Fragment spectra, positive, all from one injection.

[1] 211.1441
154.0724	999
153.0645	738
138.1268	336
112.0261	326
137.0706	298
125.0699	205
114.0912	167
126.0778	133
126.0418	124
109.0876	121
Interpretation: [M+H]+ of C11H18N2O2; probably Cyclo(proline-leucine), CC(C)CC1NC(=O)C2CCCN2C1=O or a near isomer. Likely class: Carboxylic acids and derivatives. Retention 398 s.
Annotated peaks: 112.0261: C4H4N2O2+•; 114.0912: C6H12NO+ (C5H7NO lost); 125.0699: C6H9N2O+ (C5H10O lost); 126.0418: C5H6N2O2+•; 137.0706: C7H9N2O+ (C4H10O lost); 138.1268: C9H16N+ (C2H3NO2 lost); 153.0645: C7H9N2O2+ (C4H10 lost); 154.0724: C7H10N2O2+•
Possible structures for C11H18N2O2 [M+H]+ (probability): Cyclo(proline-leucine), CC(C)CC1NC(=O)C2CCCN2C1=O 0.72; something else 0.28

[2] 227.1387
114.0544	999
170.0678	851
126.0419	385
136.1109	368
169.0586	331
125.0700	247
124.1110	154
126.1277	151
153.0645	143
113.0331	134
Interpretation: [M+H]+ of C11H18N2O3; a weak lead is cyclo(L-Leu-L-4-Hyp), CC(C)CC1NC(=O)C2CC(O)CN2C1=O or something close to it. Retention 357 s.
Annotated peaks: 113.0331: C4H5N2O2+ (C7H14O lost); 114.0544: C5H8NO2+ (C6H11NO lost); 124.1110: C8H14N+ (C3H5NO3 lost); 125.0700: C6H9N2O+ (C5H10O2 lost); 126.0419: C5H6N2O2+•; 126.1277: C8H16N+ (C3H3NO3 lost); 136.1109: C9H14N+ (C2H5NO3 lost); 153.0645: C7H9N2O2+ (C4H10O lost); 170.0678: C7H10N2O3+•
Possible structures for C11H18N2O3 [M+H]+ (probability): cyclo(L-Leu-L-4-Hyp), CC(C)CC1NC(=O)C2CC(O)CN2C1=O 0.09; CC(C)CC1NC(=O)C2C(O)CCN2C1=O 0.05; something else 0.86

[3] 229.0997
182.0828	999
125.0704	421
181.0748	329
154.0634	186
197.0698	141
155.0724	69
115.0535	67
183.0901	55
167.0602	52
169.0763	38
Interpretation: Tentative composition C10H17N2O2S+. Some main peaks are unassigned, so the spectrum may be mixed. Retention 387 s.

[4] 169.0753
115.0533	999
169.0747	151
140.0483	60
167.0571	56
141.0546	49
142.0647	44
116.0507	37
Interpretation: [M+H]+ of C11H8N2; best candidate, uncertain: Norharman, c1ccc2c(c1)[nH]c1cnccc12. Likely class: Indoles and derivatives. Retention 426 s.
Annotated peaks: 115.0533: C9H7+ (C2H2N2 lost); 140.0483: C10H6N+ (CH3N lost); 142.0647: C10H8N+ (HCN lost); 169.0747: C11H9N2+ (precursor)
Possible structures for C11H8N2 [M+H]+ (probability): Norharman, c1ccc2c(c1)[nH]c1cnccc12 0.58; 5-Carboline, c1ccc2c(c1)[nH]c1ccncc12 0.05; something else 0.37

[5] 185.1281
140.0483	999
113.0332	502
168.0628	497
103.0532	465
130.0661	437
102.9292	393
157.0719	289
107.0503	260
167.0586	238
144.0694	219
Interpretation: Ion formula C9H17N2O2+; adduct and structure open. This scan alone may not settle the call. Some main peaks are unassigned, so the spectrum may be mixed. Retention 391 s.

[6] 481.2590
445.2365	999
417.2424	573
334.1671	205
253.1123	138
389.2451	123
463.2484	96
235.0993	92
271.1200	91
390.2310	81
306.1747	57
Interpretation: Neutral losses: 2 H2O to 445.2365, CH2O2 + H2O to 417.2424. Retention 436 s.

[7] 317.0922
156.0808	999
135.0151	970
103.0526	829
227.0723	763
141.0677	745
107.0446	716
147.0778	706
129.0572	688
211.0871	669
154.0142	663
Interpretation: C14H18N2NaO3S+; most likely C14H18N2O3S as [M+Na]+. No structure assigned. Likely class: Carboxylic acids and derivatives. Another ion of the same compound would help confirm this. Retention 364 s.
Annotated peaks: 107.0446: C2H7N2O3+; 129.0572: C9H7N+•; 135.0151: C4H4N2NaO2+ (C10H14OS lost); 147.0778: C8H12NaO+ (C6H6N2O2S lost); 227.0723: C11H15O3S+ (C3H3N2Na lost)

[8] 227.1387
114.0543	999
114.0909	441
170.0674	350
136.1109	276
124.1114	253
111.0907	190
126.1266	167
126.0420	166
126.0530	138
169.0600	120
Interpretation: [M+H]+ of C11H18N2O3; a weak lead is cyclo(L-Leu-L-4-Hyp), CC(C)CC1NC(=O)C2CC(O)CN2C1=O or something close to it. Retention 366 s.
Annotated peaks: 111.0907: C6H11N2+ (C5H8O3 lost); 114.0543: C5H8NO2+ (C6H11NO lost); 114.0909: C6H12NO+ (C5H7NO2 lost); 124.1114: C8H14N+ (C3H5NO3 lost); 126.0420: C5H6N2O2+•; 126.1266: C8H16N+ (C3H3NO3 lost); 136.1109: C9H14N+ (C2H5NO3 lost); 169.0600: C7H9N2O3+ (C4H10 lost); 170.0674: C7H10N2O3+•
Possible structures for C11H18N2O3 [M+H]+ (probability): cyclo(L-Leu-L-4-Hyp), CC(C)CC1NC(=O)C2CC(O)CN2C1=O 0.09; CC(C)CC1NC(=O)C2C(O)CCN2C1=O 0.05; something else 0.86

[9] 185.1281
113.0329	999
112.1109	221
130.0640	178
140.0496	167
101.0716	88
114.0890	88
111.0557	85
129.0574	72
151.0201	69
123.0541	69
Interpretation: Tentative composition C9H17N2O2+. This scan alone may not settle the call. Some main peaks are unassigned, so the spectrum may be mixed. Retention 386 s.

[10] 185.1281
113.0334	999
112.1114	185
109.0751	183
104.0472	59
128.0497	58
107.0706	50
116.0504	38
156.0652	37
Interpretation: C9H17N2O2+; most likely C9H16N2O2 as [M+H]+. No structure assigned. This scan alone may not settle the call. Retention 363 s.
Annotated peaks: 109.0751: C6H9N2+ (C3H8O2 lost); 112.1114: C7H14N+ (C2H3NO2 lost); 113.0334: C4H5N2O2+ (C5H12 lost)

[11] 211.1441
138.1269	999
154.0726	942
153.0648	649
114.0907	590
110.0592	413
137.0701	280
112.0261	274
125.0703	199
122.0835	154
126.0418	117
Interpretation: [M+H]+ of C11H18N2O2; probably Cyclo(proline-leucine), CC(C)CC1NC(=O)C2CCCN2C1=O or a near isomer. Likely class: Carboxylic acids and derivatives. Retention 428 s.
Annotated peaks: 110.0592: C6H8NO+ (C5H11NO lost); 112.0261: C4H4N2O2+•; 114.0907: C6H12NO+ (C5H7NO lost); 122.0835: C7H10N2+•; 125.0703: C6H9N2O+ (C5H10O lost); 126.0418: C5H6N2O2+•; 137.0701: C7H9N2O+ (C4H10O lost); 138.1269: C9H16N+ (C2H3NO2 lost); 153.0648: C7H9N2O2+ (C4H10 lost); 154.0726: C7H10N2O2+•
Possible structures for C11H18N2O2 [M+H]+ (probability): Cyclo(proline-leucine), CC(C)CC1NC(=O)C2CCCN2C1=O 0.72; something else 0.28

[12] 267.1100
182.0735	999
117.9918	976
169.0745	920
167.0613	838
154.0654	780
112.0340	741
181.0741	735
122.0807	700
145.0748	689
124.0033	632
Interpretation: Tentative composition C14H16N2NaO2+. Another ion of the same compound would help confirm this. Retention 448 s.
Annotated peaks: 145.0748: C9H9N2+ (C5H7NaO2 lost); 154.0654: C11H8N+ (C3H8NNaO2 lost); 169.0745: C11H9N2+ (C3H7NaO2 lost)

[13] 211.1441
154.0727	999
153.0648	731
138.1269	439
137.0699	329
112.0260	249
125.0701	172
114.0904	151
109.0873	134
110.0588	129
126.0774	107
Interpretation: [M+H]+ of C11H18N2O2; probably Cyclo(proline-leucine), CC(C)CC1NC(=O)C2CCCN2C1=O or a near isomer. Likely class: Carboxylic acids and derivatives. Retention 404 s.
Annotated peaks: 110.0588: C6H8NO+ (C5H11NO lost); 112.0260: C4H4N2O2+•; 114.0904: C6H12NO+ (C5H7NO lost); 125.0701: C6H9N2O+ (C5H10O lost); 137.0699: C7H9N2O+ (C4H10O lost); 138.1269: C9H16N+ (C2H3NO2 lost); 153.0648: C7H9N2O2+ (C4H10 lost); 154.0727: C7H10N2O2+•
Possible structures for C11H18N2O2 [M+H]+ (probability): Cyclo(proline-leucine), CC(C)CC1NC(=O)C2CCCN2C1=O 0.72; something else 0.28

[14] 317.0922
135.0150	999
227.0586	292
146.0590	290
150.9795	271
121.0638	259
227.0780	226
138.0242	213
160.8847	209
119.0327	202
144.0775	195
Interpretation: Ion formula C14H18N2NaO3S+; adduct and structure open. Another ion of the same compound would help confirm this. Retention 354 s.

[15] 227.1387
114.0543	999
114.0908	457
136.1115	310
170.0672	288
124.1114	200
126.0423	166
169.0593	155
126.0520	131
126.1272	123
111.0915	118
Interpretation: [M+H]+ of C11H18N2O3; a weak lead is cyclo(L-Leu-L-4-Hyp), CC(C)CC1NC(=O)C2CC(O)CN2C1=O or something close to it. Retention 362 s.
Annotated peaks: 111.0915: C6H11N2+ (C5H8O3 lost); 114.0543: C5H8NO2+ (C6H11NO lost); 114.0908: C6H12NO+ (C5H7NO2 lost); 124.1114: C8H14N+ (C3H5NO3 lost); 126.0423: C5H6N2O2+•; 126.1272: C8H16N+ (C3H3NO3 lost); 136.1115: C9H14N+ (C2H5NO3 lost); 169.0593: C7H9N2O3+ (C4H10 lost); 170.0672: C7H10N2O3+•
Possible structures for C11H18N2O3 [M+H]+ (probability): cyclo(L-Leu-L-4-Hyp), CC(C)CC1NC(=O)C2CC(O)CN2C1=O 0.09; CC(C)CC1NC(=O)C2C(O)CCN2C1=O 0.05; something else 0.86

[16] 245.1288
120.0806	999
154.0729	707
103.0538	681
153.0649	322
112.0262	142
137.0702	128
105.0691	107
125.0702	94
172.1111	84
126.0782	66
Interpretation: [M+H]+ of C14H16N2O2; probably cyclo(L-Phe-D-Pro), O=C1NC(Cc2ccccc2)C(=O)N2CCCC12 or a near isomer. Likely class: Carboxylic acids and derivatives. Retention 447 s.
Annotated peaks: 103.0538: C8H7+ (C6H10N2O2 lost); 105.0691: C8H9+ (C6H8N2O2 lost); 112.0262: C4H4N2O2+•; 120.0806: C8H10N+ (C6H7NO2 lost); 125.0702: C6H9N2O+ (C8H8O lost); 137.0702: C7H9N2O+ (C7H8O lost); 153.0649: C7H9N2O2+ (C7H8 lost); 154.0729: C7H10N2O2+•; 172.1111: C12H14N+ (C2H3NO2 lost)
Possible structures for C14H16N2O2 [M+H]+ (probability): cyclo(L-Phe-D-Pro), O=C1NC(Cc2ccccc2)C(=O)N2CCCC12 0.81; something else 0.19

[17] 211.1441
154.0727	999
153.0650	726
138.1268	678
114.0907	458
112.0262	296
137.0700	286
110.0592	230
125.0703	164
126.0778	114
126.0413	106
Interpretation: [M+H]+ of C11H18N2O2; probably Cyclo(proline-leucine), CC(C)CC1NC(=O)C2CCCN2C1=O or a near isomer. Likely class: Carboxylic acids and derivatives. Retention 414 s.
Annotated peaks: 110.0592: C6H8NO+ (C5H11NO lost); 112.0262: C4H4N2O2+•; 114.0907: C6H12NO+ (C5H7NO lost); 125.0703: C6H9N2O+ (C5H10O lost); 126.0413: C5H6N2O2+•; 137.0700: C7H9N2O+ (C4H10O lost); 138.1268: C9H16N+ (C2H3NO2 lost); 153.0650: C7H9N2O2+ (C4H10 lost); 154.0727: C7H10N2O2+•
Possible structures for C11H18N2O2 [M+H]+ (probability): Cyclo(proline-leucine), CC(C)CC1NC(=O)C2CCCN2C1=O 0.72; something else 0.28

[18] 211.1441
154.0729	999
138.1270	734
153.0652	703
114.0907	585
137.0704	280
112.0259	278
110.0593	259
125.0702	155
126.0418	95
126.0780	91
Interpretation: [M+H]+ of C11H18N2O2; probably Cyclo(proline-leucine), CC(C)CC1NC(=O)C2CCCN2C1=O or a near isomer. Likely class: Carboxylic acids and derivatives. Retention 419 s.
Annotated peaks: 110.0593: C6H8NO+ (C5H11NO lost); 112.0259: C4H4N2O2+•; 114.0907: C6H12NO+ (C5H7NO lost); 125.0702: C6H9N2O+ (C5H10O lost); 137.0704: C7H9N2O+ (C4H10O lost); 138.1270: C9H16N+ (C2H3NO2 lost); 153.0652: C7H9N2O2+ (C4H10 lost); 154.0729: C7H10N2O2+•
Possible structures for C11H18N2O2 [M+H]+ (probability): Cyclo(proline-leucine), CC(C)CC1NC(=O)C2CCCN2C1=O 0.72; something else 0.28

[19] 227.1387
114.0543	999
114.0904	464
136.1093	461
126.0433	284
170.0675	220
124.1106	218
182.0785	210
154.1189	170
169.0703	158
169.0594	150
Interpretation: C11H19N2O3+; most likely C11H18N2O3 as [M+H]+. No structure assigned. This scan alone may not settle the call. Retention 382 s.
Annotated peaks: 114.0543: C5H8NO2+ (C6H11NO lost); 114.0904: C6H12NO+ (C5H7NO2 lost); 124.1106: C8H14N+ (C3H5NO3 lost); 169.0594: C7H9N2O3+ (C4H10 lost); 170.0675: C7H10N2O3+•
Possible structures for C11H18N2O3 [M+H]+ (probability): cyclo(L-Leu-L-4-Hyp), CC(C)CC1NC(=O)C2CC(O)CN2C1=O 0.07; CC(C)CC1NC(=O)C2C(O)CCN2C1=O 0.04; something else 0.89

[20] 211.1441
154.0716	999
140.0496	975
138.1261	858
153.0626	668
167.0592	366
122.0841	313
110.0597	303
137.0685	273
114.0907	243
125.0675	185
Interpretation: Tentative composition C11H19N2O2+. Some main peaks are unassigned, so the spectrum may be mixed. Retention 449 s.

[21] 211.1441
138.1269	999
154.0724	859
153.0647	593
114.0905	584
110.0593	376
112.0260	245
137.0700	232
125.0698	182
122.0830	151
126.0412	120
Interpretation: [M+H]+ of C11H18N2O2; probably Cyclo(proline-leucine), CC(C)CC1NC(=O)C2CCCN2C1=O or a near isomer. Likely class: Carboxylic acids and derivatives. Retention 433 s.
Annotated peaks: 110.0593: C6H8NO+ (C5H11NO lost); 112.0260: C4H4N2O2+•; 114.0905: C6H12NO+ (C5H7NO lost); 122.0830: C7H10N2+•; 125.0698: C6H9N2O+ (C5H10O lost); 126.0412: C5H6N2O2+•; 137.0700: C7H9N2O+ (C4H10O lost); 138.1269: C9H16N+ (C2H3NO2 lost); 153.0647: C7H9N2O2+ (C4H10 lost); 154.0724: C7H10N2O2+•
Possible structures for C11H18N2O2 [M+H]+ (probability): Cyclo(proline-leucine), CC(C)CC1NC(=O)C2CCCN2C1=O 0.72; something else 0.28

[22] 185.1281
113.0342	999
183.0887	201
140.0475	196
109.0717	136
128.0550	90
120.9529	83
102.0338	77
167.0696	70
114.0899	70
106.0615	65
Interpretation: C9H17N2O2+; most likely C9H16N2O2 as [M+H]+. No structure assigned. Retention 368 s.
Annotated peaks: 113.0342: C4H5N2O2+ (C5H12 lost)

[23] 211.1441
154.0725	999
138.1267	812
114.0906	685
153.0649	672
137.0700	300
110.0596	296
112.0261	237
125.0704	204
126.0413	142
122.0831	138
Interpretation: [M+H]+ of C11H18N2O2; probably Cyclo(proline-leucine), CC(C)CC1NC(=O)C2CCCN2C1=O or a near isomer. Likely class: Carboxylic acids and derivatives. Retention 423 s.
Annotated peaks: 110.0596: C6H8NO+ (C5H11NO lost); 112.0261: C4H4N2O2+•; 114.0906: C6H12NO+ (C5H7NO lost); 122.0831: C7H10N2+•; 125.0704: C6H9N2O+ (C5H10O lost); 126.0413: C5H6N2O2+•; 137.0700: C7H9N2O+ (C4H10O lost); 138.1267: C9H16N+ (C2H3NO2 lost); 153.0649: C7H9N2O2+ (C4H10 lost); 154.0725: C7H10N2O2+•
Possible structures for C11H18N2O2 [M+H]+ (probability): Cyclo(proline-leucine), CC(C)CC1NC(=O)C2CCCN2C1=O 0.71; something else 0.29

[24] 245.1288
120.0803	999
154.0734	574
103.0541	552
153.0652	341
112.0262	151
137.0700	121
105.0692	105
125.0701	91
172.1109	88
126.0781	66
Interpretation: [M+H]+ of C14H16N2O2; probably cyclo(L-Phe-D-Pro), O=C1NC(Cc2ccccc2)C(=O)N2CCCC12 or a near isomer. Likely class: Carboxylic acids and derivatives. Retention 442 s.
Annotated peaks: 103.0541: C8H7+ (C6H10N2O2 lost); 105.0692: C8H9+ (C6H8N2O2 lost); 112.0262: C4H4N2O2+•; 120.0803: C8H10N+ (C6H7NO2 lost); 125.0701: C6H9N2O+ (C8H8O lost); 137.0700: C7H9N2O+ (C7H8O lost); 153.0652: C7H9N2O2+ (C7H8 lost); 154.0734: C7H10N2O2+•; 172.1109: C12H14N+ (C2H3NO2 lost)
Possible structures for C14H16N2O2 [M+H]+ (probability): cyclo(L-Phe-D-Pro), O=C1NC(Cc2ccccc2)C(=O)N2CCCC12 0.81; something else 0.19

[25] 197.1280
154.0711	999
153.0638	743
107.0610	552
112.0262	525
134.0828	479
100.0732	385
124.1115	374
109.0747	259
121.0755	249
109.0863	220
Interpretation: Tentative composition C10H17N2O2+. Retention 359 s.

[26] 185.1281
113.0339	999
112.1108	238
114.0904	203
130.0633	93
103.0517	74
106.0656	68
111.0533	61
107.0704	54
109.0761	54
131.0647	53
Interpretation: C9H17N2O2+; most likely C9H16N2O2 as [M+H]+. No structure assigned. This scan alone may not settle the call. Retention 374 s.
Annotated peaks: 106.0656: C7H8N+ (C2H9NO2 lost); 109.0761: C6H9N2+ (C3H8O2 lost); 112.1108: C7H14N+ (C2H3NO2 lost); 113.0339: C4H5N2O2+ (C5H12 lost); 114.0904: C6H12NO+ (C3H5NO lost)

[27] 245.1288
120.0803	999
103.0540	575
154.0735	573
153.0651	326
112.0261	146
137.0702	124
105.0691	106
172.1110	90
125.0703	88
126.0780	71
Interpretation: [M+H]+ of C14H16N2O2; probably cyclo(L-Phe-D-Pro), O=C1NC(Cc2ccccc2)C(=O)N2CCCC12 or a near isomer. Likely class: Carboxylic acids and derivatives. Retention 438 s.
Annotated peaks: 103.0540: C8H7+ (C6H10N2O2 lost); 105.0691: C8H9+ (C6H8N2O2 lost); 112.0261: C4H4N2O2+•; 120.0803: C8H10N+ (C6H7NO2 lost); 125.0703: C6H9N2O+ (C8H8O lost); 137.0702: C7H9N2O+ (C7H8O lost); 153.0651: C7H9N2O2+ (C7H8 lost); 154.0735: C7H10N2O2+•; 172.1110: C12H14N+ (C2H3NO2 lost)
Possible structures for C14H16N2O2 [M+H]+ (probability): cyclo(L-Phe-D-Pro), O=C1NC(Cc2ccccc2)C(=O)N2CCCC12 0.81; something else 0.19

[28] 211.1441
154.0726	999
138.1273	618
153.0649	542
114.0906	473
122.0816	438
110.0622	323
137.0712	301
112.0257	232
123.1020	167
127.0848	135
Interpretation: [M+H]+ of C11H18N2O2; a weak lead is Cyclo(proline-leucine), CC(C)CC1NC(=O)C2CCCN2C1=O or something close to it. Likely class: Carboxylic acids and derivatives. Retention 443 s.
Annotated peaks: 112.0257: C4H4N2O2+•; 114.0906: C6H12NO+ (C5H7NO lost); 137.0712: C7H9N2O+ (C4H10O lost); 138.1273: C9H16N+ (C2H3NO2 lost); 153.0649: C7H9N2O2+ (C4H10 lost); 154.0726: C7H10N2O2+•
Possible structures for C11H18N2O2 [M+H]+ (probability): Cyclo(proline-leucine), CC(C)CC1NC(=O)C2CCCN2C1=O 0.70; something else 0.30

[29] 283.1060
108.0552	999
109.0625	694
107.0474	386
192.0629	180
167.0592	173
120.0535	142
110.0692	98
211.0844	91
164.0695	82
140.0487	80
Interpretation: Low-mass fragments fit 108.0552 C5H6N3+. Candidate ion formulas, none certain: C11H16ClN6O+ (51% of fragment height). Retention 387 s.

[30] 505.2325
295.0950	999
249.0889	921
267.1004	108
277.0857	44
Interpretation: Unknown. Retention 421 s.

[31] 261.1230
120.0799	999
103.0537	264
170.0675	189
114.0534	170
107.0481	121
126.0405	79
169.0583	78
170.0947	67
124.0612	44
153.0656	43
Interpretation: Likely cyclo(Phe-4-Hyp), O=C1C(Cc2ccccc2)N=C(O)C2CC(O)CN12 (C14H16N2O3, [M+H]+). Likely class: Carboxylic acids and derivatives. Retention 420 s.
Annotated peaks: 103.0537: C8H7+ (C6H10N2O3 lost); 107.0481: C7H7O+ (C7H10N2O2 lost); 120.0799: C8H10N+ phenylalanine immonium; 153.0656: C7H9N2O2+ (C7H8O lost); 170.0675: C7H10N2O3+•
Possible structures for C14H16N2O3 [M+H]+ (probability): cyclo(Phe-4-Hyp), O=C1C(Cc2ccccc2)N=C(O)C2CC(O)CN12 0.80; cyclo(-L-Phe-D-6-Hyp), O=C1C(Cc2ccccc2)N=C(O)C2(O)CCCN12 0.05; something else 0.15

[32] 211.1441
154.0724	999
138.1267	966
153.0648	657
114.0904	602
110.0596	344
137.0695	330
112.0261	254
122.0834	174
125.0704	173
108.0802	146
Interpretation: [M+H]+ of C11H18N2O2; probably Cyclo(proline-leucine), CC(C)CC1NC(=O)C2CCCN2C1=O or a near isomer. Likely class: Carboxylic acids and derivatives. Retention 438 s.
Annotated peaks: 108.0802: C7H10N+ (C4H9NO2 lost); 110.0596: C6H8NO+ (C5H11NO lost); 112.0261: C4H4N2O2+•; 114.0904: C6H12NO+ (C5H7NO lost); 122.0834: C7H10N2+•; 125.0704: C6H9N2O+ (C5H10O lost); 137.0695: C7H9N2O+ (C4H10O lost); 138.1267: C9H16N+ (C2H3NO2 lost); 153.0648: C7H9N2O2+ (C4H10 lost); 154.0724: C7H10N2O2+•
Possible structures for C11H18N2O2 [M+H]+ (probability): Cyclo(proline-leucine), CC(C)CC1NC(=O)C2CCCN2C1=O 0.72; something else 0.28

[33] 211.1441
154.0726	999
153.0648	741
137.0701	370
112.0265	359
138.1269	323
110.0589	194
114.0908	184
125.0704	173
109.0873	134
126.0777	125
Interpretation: [M+H]+ of C11H18N2O2; probably Cyclo(proline-leucine), CC(C)CC1NC(=O)C2CCCN2C1=O or a near isomer. Likely class: Carboxylic acids and derivatives. Retention 400 s.
Annotated peaks: 110.0589: C6H8NO+ (C5H11NO lost); 112.0265: C4H4N2O2+•; 114.0908: C6H12NO+ (C5H7NO lost); 125.0704: C6H9N2O+ (C5H10O lost); 137.0701: C7H9N2O+ (C4H10O lost); 138.1269: C9H16N+ (C2H3NO2 lost); 153.0648: C7H9N2O2+ (C4H10 lost); 154.0726: C7H10N2O2+•
Possible structures for C11H18N2O2 [M+H]+ (probability): Cyclo(proline-leucine), CC(C)CC1NC(=O)C2CCCN2C1=O 0.72; something else 0.28

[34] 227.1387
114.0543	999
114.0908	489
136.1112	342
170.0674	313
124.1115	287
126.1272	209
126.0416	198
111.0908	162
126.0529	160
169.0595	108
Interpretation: [M+H]+ of C11H18N2O3; a weak lead is cyclo(L-Leu-L-4-Hyp), CC(C)CC1NC(=O)C2CC(O)CN2C1=O or something close to it. Retention 371 s.
Annotated peaks: 111.0908: C6H11N2+ (C5H8O3 lost); 114.0543: C5H8NO2+ (C6H11NO lost); 114.0908: C6H12NO+ (C5H7NO2 lost); 124.1115: C8H14N+ (C3H5NO3 lost); 126.0416: C5H6N2O2+•; 126.1272: C8H16N+ (C3H3NO3 lost); 136.1112: C9H14N+ (C2H5NO3 lost); 169.0595: C7H9N2O3+ (C4H10 lost); 170.0674: C7H10N2O3+•
Possible structures for C11H18N2O3 [M+H]+ (probability): cyclo(L-Leu-L-4-Hyp), CC(C)CC1NC(=O)C2CC(O)CN2C1=O 0.09; CC(C)CC1NC(=O)C2C(O)CCN2C1=O 0.05; something else 0.86

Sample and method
Species named by the depositors: Environmental
Instrument: Agilent 6545 LC/Q-TOF
Treatment: Clofazimine
Medium: GAM medium
Project: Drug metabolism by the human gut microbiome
Tags: Human microbiome, drug metabolism
Accession: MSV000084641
